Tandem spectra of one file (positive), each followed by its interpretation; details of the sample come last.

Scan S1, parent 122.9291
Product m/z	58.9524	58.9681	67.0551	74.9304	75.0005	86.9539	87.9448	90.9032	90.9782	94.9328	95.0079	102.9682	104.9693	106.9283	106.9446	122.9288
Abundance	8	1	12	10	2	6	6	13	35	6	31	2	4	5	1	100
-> Reads as inorganic or metal-containing ion. (p = 0.80). Eluted at 3.0 min.

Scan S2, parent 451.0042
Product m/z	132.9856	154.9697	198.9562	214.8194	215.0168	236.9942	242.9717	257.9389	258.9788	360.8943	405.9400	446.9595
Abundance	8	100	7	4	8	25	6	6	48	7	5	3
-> Reads as inorganic or metal-containing ion. (p = 0.80). Eluted at 2.4 min.

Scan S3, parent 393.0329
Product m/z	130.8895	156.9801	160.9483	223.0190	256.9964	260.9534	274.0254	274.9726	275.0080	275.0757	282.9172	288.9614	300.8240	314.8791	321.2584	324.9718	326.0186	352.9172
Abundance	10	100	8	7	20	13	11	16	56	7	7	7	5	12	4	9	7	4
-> Ranked ion formulas (unconfirmed): C11H13N4O10S+ 0.21. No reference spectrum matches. Eluted at 2.8 min.

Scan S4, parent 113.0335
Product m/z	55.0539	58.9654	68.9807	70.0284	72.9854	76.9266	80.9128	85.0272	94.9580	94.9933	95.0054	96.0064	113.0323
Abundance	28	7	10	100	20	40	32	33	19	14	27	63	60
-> Losses from the precursor: NH3 to 96.0064, HNCO to 70.0284. No formula scored well. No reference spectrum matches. Eluted at 2.9 min.

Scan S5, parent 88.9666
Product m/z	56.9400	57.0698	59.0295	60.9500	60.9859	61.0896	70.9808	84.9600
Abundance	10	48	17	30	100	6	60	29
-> Reads as inorganic or metal-containing ion. (p = 0.80). Eluted at 3.1 min.

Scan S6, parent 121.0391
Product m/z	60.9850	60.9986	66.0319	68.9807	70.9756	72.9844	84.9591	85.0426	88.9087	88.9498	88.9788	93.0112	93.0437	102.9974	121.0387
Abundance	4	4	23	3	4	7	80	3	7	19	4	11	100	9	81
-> Composition C6H5N2O+; not identified further. Eluted at 2.6 min.

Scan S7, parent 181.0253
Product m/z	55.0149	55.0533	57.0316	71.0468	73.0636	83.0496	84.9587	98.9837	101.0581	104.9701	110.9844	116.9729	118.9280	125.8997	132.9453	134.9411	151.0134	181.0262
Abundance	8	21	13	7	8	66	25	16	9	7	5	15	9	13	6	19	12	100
ann	-	C4H7+	-	-	C4H9O+	C5H7O+	-	H4O4P+	-	-	CH4O4P+	C3H2O3P+	-	-	-	-	-	C5H10O5P+ (precursor)
-> C5H10O5P+; most likely C5H9O5P as [M+H]+. No structure assigned. (p = 0.81). Eluted at 2.7 min.

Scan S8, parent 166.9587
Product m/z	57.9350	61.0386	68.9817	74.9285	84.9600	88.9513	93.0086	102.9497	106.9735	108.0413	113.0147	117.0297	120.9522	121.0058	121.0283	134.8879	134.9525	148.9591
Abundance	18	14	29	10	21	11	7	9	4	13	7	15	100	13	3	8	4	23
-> Reads as inorganic or metal-containing ion. (p = 0.65). Eluted at 3.0 min.

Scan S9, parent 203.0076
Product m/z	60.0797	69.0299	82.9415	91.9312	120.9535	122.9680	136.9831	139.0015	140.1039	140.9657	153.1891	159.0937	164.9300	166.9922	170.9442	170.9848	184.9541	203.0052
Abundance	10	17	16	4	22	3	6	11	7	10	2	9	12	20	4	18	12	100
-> No formula scored well. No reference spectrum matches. Eluted at 2.7 min.

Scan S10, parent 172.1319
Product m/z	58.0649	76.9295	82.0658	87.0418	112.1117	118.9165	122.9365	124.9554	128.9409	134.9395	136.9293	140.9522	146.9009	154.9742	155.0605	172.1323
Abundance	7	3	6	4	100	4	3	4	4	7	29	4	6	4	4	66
ann	C3H8N+	-	-	-	C7H14N+	-	-	-	-	-	-	-	-	-	-	C9H18NO2+ (precursor)
-> C9H18NO2+; most likely C9H17NO2 as [M+H]+. No structure assigned. A better scan would help confirm this. (p = 0.77). Eluted at 3.0 min.
Possible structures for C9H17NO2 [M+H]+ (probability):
8-methyl-1-oxa-8-azaspiro[4.5]decan-3-ol, CN1CCC2(CC1)CC(O)CO2 (0.08)
methyl (2S)-2,4,4-trimethylpyrrolidine-2-carboxylate, COC(=O)C1(C)CC(C)(C)CN1 (0.04)
methyl 1,3,3-trimethylpyrrolidine-2-carboxylate, COC(=O)C1N(C)CCC1(C)C (0.04)
none of these (0.84)

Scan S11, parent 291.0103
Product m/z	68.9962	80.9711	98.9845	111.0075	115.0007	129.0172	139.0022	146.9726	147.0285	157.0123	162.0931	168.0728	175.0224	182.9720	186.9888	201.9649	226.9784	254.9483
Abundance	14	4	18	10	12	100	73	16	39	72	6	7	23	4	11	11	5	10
ann	C3HO2+	-	H4O4P+	C5H3O3+	-	C5H5O4+	-	-	C5H7O5+	C6H5O5+	-	-	-	-	-	-	CH8O11P+	-
-> C6H12O11P+; most likely C6H11O11P as [M+H]+. No structure assigned. (p = 0.78). Eluted at 2.4 min.

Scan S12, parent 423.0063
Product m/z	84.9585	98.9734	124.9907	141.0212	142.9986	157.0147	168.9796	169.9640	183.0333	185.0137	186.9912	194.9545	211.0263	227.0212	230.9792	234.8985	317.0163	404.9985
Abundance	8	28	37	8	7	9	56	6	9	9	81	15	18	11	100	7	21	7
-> Reads as metal adduct ion. (p = 0.51). Eluted at 2.3 min.

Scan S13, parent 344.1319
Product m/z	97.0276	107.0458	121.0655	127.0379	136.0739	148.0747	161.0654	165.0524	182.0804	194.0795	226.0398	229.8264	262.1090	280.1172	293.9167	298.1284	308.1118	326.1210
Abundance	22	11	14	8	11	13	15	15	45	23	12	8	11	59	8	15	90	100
ann	C5H5O2+	-	-	C6H7O3+	-	C9H10NO+	-	-	C9H12NO3+	C10H12NO3+	-	-	-	C14H18NO5+	-	C14H20NO6+	C15H18NO6+	C15H20NO7+
-> [M+H]+ of C15H21NO8; probably N-Fructosyl tyrosine, O=C(O)C(Cc1ccc(O)cc1)NCC1(O)OC(CO)C(O)C1O or a near isomer. Class: Carboxylic acids and derivatives. (p = 0.71). Eluted at 2.9 min.
Possible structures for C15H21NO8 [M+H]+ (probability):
N-(1-deoxy-fructopyranos-1-yl)-tyrosine betaine, O=C(O)C(Cc1ccc(O)cc1)NCC1(O)OCC(O)C(O)C1O (0.15)
N-Fructosyl tyrosine, O=C(O)C(Cc1ccc(O)cc1)NCC1(O)OC(CO)C(O)C1O (0.11)
O=C(O)C(Cc1ccc(O)cc1)NCC(=O)C(O)C(O)C(O)CO (0.03)
none of these (0.71)

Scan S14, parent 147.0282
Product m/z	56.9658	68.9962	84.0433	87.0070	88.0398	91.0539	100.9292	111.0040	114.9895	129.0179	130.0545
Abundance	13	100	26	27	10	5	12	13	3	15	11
ann	-	C3HO2+	-	C3H3O3+	-	-	-	-	-	C5H5O4+	-
-> Likely Acetonedicarboxylic acid, O=C(O)CC(=O)CC(=O)O (C5H6O5, [M+H]+). A better scan would help confirm this. (p = 0.75). Eluted at 2.3 min.
Possible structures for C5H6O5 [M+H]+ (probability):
Acetonedicarboxylic acid, O=C(O)CC(=O)CC(=O)O (0.75)
none of these (0.25)

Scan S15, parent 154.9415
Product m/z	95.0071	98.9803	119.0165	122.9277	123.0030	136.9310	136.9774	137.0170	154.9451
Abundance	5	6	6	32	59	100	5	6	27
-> Reads as inorganic or metal-containing ion. A better scan would help confirm this. (p = 0.78). Eluted at 3.0 min.

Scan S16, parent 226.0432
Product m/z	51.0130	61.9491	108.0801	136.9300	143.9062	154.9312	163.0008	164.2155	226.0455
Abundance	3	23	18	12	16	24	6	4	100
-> Reads as inorganic or metal-containing ion. (p = 0.65). Eluted at 2.8 min.

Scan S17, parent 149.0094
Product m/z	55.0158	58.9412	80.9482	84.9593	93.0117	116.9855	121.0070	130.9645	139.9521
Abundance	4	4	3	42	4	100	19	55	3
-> Reads as inorganic or metal-containing ion. (p = 0.80). Eluted at 3.1 min.

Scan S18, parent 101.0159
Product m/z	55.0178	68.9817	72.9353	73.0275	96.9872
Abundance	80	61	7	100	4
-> No formula scored well. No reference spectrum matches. Eluted at 2.7 min.

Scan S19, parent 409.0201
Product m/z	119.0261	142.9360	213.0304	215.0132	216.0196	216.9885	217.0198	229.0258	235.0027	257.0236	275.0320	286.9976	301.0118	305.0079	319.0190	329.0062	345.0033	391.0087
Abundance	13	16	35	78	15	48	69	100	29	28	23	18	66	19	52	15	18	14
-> Reads as iron adduct ion (FeC16H17O9+). (p = 0.76). Eluted at 2.4 min.

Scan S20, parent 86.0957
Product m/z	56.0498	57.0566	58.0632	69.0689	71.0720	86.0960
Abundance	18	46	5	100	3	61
ann	C3H6N+	-	-	C5H9+	-	C5H12N+ (precursor)
-> C5H12N+; most likely C5H11N as [M+H]+. No structure assigned. (p = 0.84). Eluted at 2.7 min.
Possible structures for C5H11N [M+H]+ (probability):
pentan-2-imine, CCCC(C)=N (0.16)
Piperidine, C1CCNCC1 (0.04)
pentan-3-imine, CCC(=N)CC (0.04)
pent-1-en-1-amine, CCCC=CN (0.03)
none of these (0.73)

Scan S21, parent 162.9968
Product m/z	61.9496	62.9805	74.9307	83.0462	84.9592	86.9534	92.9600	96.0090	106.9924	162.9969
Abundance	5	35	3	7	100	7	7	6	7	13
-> Reads as inorganic or metal-containing ion. A better scan would help confirm this. (p = 0.78). Eluted at 2.7 min.

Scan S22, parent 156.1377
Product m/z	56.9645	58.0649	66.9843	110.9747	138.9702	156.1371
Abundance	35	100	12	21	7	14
ann	-	C3H8N+	-	-	-	C9H18NO+ (precursor)
-> C9H18NO+; most likely C9H17NO as [M+H]+. No structure assigned. A better scan would help confirm this. (p = 0.78). Eluted at 2.7 min.
Possible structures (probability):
Triacetonamine, CC1(C)CC(=O)CC(C)(C)N1 as [M+H]+ (0.27)
1,1,2,5-tetramethylpiperidin-1-ium-4-one, CC1C[N+](C)(C)C(C)CC1=O as [M]+ (0.04)
none of these (0.69)

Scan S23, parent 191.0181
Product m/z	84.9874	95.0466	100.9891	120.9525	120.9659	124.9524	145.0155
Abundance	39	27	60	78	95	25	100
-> Best ion formula, uncertain: C6H7O7+. A better scan would help confirm this. Much of the strong signal is not assigned to this ion. Eluted at 2.4 min.

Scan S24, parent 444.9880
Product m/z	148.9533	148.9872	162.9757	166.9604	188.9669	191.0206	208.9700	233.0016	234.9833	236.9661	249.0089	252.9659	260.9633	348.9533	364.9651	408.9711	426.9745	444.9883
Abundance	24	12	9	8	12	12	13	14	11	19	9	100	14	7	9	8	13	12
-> Reads as inorganic or metal-containing ion. (p = 0.65). Eluted at 2.4 min.

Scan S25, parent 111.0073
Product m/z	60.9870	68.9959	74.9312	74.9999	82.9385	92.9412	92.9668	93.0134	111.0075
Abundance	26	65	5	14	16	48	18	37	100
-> Best ion formula, uncertain: C5H3O3+. A better scan would help confirm this. Eluted at 2.4 min.

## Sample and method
Organism: Mus musculus
Mass spectrometer: 6545 Q-TOF LC/MS
Preparation in this study: BALF extracted with chloroform-methanol-water (1:3:1); LC-MS/MS on Agilent 6545 Q-TOF, Poroshell 120 SB-C18 column (2.1x100 mm, 2.7 um), positive mode.
Sample metadata: latitude and longitude as deposited: 40.00 N, 83.02 W; health: ARDS model; material: bronchoalveolar lavage fluid; extract: chloroform-methanol-water (1:3:1); treatment: sham (no EV treatment)
Title: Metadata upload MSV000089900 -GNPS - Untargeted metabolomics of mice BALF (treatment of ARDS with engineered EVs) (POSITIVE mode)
